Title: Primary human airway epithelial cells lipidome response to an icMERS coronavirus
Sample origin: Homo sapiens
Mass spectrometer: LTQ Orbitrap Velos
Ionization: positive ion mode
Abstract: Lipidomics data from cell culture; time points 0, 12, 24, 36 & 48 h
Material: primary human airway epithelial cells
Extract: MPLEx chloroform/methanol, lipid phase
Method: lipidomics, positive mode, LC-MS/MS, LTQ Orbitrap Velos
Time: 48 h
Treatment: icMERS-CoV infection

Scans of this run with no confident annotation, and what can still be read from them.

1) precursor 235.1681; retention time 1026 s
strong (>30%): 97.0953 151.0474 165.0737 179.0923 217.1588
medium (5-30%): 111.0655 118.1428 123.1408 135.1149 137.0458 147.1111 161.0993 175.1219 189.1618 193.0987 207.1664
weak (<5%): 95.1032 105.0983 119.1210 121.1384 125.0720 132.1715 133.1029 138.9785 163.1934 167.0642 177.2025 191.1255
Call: Ion formula probably C15H23O2+. Some main peaks are unassigned, so the spectrum may be mixed.

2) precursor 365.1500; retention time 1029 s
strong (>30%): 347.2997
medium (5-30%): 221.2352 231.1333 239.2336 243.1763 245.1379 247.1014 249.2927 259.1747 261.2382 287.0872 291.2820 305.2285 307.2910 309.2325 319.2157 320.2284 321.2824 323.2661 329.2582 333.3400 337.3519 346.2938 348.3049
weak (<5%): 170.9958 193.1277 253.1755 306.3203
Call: Ion formula probably C24H22NaO2+. This ion alone may not settle the call.

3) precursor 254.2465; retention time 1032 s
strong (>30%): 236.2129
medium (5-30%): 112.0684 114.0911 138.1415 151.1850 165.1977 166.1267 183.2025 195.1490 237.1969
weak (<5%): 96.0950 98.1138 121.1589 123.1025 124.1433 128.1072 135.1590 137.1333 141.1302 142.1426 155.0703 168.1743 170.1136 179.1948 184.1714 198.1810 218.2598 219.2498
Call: Ion formula probably C16H32NO+.
Annotated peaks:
- 114.0911 C6H12NO+

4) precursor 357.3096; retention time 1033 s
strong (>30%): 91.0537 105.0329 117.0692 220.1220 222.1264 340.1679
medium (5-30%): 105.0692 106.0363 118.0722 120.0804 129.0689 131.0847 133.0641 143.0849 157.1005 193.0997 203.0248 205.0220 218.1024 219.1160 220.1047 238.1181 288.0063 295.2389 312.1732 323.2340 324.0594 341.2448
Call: Ion formula probably C20H41N2O3+. This spectrum alone may not be enough to confirm it.

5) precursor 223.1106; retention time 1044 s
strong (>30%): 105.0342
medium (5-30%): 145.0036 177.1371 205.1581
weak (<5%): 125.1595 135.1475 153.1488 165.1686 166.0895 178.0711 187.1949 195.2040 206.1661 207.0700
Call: Ion formula C16H15O+; adduct and structure open. A better scan would help confirm this.

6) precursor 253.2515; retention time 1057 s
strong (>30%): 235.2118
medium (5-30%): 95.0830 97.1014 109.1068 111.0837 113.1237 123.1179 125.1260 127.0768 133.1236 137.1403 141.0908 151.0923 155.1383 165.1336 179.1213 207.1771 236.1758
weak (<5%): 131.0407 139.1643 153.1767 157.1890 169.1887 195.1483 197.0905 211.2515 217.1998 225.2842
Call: Ion formula C17H33O+; adduct and structure open. A better scan would help confirm this. Some main peaks are unassigned, so the spectrum may be mixed.

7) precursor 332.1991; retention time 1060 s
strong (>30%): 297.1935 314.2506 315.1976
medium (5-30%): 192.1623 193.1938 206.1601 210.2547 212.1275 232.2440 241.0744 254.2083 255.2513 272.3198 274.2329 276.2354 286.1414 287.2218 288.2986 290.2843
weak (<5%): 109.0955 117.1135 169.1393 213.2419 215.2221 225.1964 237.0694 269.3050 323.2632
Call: Ion formula probably C23H26NO+. Some main peaks are unassigned, so the spectrum may be mixed.

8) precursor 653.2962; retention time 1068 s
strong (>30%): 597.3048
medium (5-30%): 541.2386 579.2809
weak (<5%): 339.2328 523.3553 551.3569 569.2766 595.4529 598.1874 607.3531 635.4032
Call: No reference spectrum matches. Tentative formulas, best first: C33H51O9P2+, score 0.14.
